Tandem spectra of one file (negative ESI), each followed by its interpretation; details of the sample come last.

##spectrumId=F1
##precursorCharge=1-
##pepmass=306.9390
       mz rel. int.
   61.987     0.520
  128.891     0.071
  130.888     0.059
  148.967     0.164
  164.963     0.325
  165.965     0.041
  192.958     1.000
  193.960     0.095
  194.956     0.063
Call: Reads as inorganic or metal-containing ion. Confidence 0.80. Retention time: 5.4 min. CE 40.

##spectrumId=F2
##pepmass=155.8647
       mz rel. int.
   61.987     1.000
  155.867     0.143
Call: Reads as inorganic or metal-containing ion. Confidence 0.80. The spectrum may be mixed. Retention time: 5.4 min. CE 40.

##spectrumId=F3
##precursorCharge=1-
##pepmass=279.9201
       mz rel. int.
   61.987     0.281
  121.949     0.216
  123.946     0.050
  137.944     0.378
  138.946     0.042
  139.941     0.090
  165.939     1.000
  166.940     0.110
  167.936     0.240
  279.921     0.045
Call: Reads as inorganic or metal-containing ion. Confidence 0.80. Retention time: 5.4 min. CE 40.

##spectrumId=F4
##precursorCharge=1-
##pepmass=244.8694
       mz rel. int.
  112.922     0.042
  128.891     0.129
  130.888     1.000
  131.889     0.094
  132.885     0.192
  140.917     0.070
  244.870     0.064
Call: Reads as inorganic or metal-containing ion. Confidence 0.80. Retention time: 5.4 min. CE 40.

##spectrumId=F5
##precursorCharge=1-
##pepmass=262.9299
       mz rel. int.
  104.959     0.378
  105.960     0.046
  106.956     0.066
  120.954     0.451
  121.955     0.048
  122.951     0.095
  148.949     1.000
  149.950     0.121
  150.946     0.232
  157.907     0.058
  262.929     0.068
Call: Reads as inorganic or metal-containing ion. Confidence 0.80. Retention time: 5.4 min. CE 40.

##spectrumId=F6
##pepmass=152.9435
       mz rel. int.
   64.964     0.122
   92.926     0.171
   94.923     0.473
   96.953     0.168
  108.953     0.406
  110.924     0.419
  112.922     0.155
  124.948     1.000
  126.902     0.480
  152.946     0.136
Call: Reads as inorganic or metal-containing ion. Confidence 0.80. Retention time: 5.4 min. CE 40.

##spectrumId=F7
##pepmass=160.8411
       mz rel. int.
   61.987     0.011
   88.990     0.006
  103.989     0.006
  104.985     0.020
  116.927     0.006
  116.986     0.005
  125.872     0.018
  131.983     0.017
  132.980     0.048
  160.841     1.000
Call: Reads as inorganic or metal-containing ion. Confidence 0.80. Retention time: 5.4 min. CE 40.

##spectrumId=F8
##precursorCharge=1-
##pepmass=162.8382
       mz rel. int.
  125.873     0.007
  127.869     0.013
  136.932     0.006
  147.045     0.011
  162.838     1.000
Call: Reads as inorganic or metal-containing ion. Confidence 0.80. Retention time: 5.4 min. CE 40.

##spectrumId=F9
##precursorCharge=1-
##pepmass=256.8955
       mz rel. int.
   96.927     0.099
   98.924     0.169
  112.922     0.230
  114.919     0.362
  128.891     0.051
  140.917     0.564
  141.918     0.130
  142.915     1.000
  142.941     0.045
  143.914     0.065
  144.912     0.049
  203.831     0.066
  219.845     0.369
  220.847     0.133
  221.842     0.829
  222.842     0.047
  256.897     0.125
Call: Reads as inorganic or metal-containing ion. Confidence 0.80. Retention time: 5.4 min. CE 40.

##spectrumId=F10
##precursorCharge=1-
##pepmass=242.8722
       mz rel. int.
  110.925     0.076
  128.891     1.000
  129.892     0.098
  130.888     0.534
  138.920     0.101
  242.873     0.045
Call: Reads as inorganic or metal-containing ion. Confidence 0.80. Retention time: 5.4 min. CE 40.

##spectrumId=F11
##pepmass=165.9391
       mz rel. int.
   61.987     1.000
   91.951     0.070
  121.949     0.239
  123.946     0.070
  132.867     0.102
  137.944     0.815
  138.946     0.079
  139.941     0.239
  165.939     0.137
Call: Reads as inorganic or metal-containing ion. Confidence 0.80. Retention time: 5.4 min. CE 40.

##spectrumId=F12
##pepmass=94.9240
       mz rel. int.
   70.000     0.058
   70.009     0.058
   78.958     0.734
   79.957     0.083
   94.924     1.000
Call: Reads as inorganic or metal-containing ion. Confidence 0.80. Retention time: 5.4 min. CE 40.

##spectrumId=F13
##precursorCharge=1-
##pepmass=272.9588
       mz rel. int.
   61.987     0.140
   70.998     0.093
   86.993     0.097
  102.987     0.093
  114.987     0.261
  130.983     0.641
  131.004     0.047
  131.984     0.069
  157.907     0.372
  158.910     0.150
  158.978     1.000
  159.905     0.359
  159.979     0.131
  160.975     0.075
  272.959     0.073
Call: Reads as inorganic or metal-containing ion. Confidence 0.80. Retention time: 5.4 min. CE 40.

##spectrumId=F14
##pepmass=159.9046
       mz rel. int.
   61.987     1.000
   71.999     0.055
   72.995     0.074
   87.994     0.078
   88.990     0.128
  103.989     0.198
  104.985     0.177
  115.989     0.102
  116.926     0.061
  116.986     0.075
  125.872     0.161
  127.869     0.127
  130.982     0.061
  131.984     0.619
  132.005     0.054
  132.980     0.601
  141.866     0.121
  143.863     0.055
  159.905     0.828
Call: Reads as inorganic or metal-containing ion. Confidence 0.80. The spectrum may be mixed. Retention time: 5.4 min. CE 40.

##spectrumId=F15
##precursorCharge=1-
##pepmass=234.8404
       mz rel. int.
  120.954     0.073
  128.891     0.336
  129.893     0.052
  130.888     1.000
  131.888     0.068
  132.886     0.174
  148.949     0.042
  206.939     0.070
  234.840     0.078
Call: Reads as inorganic or metal-containing ion. Confidence 0.80. Retention time: 5.4 min. CE 40.

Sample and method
Organism: Homo sapiens
Instrument: Thermo Q Exactive HF-X Orbitrap
Preparation in this study: Cells quenched in liquid nitrogen, ground and extracted with methanol:water 4:1 with internal standards, ultrasonicated, centrifuged; reversed-phase UPLC (HSS T3) with Q Exactive HF-X, positive and negative ion modes.
Run details: material: gastric cancer cells; method: negative ion mode; strain: SNU-668 Erastin-resistant; genotype: non-targeting control shRNA; sample source: NC6
Title: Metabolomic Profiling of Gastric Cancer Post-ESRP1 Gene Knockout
